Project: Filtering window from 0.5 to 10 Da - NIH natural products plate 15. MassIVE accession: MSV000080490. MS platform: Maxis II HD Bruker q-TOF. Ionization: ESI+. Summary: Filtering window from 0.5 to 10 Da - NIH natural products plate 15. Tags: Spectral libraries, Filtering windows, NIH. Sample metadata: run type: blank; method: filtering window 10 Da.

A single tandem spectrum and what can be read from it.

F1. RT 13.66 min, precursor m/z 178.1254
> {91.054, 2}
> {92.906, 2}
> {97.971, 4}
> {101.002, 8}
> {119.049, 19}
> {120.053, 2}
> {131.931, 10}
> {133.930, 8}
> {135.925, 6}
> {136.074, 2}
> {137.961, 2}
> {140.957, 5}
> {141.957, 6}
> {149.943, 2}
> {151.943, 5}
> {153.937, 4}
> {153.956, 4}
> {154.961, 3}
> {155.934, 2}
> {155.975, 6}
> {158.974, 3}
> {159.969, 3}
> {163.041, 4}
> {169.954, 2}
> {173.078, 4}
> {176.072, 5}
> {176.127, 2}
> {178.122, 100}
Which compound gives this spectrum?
Ion formula probably C11H16NO+.
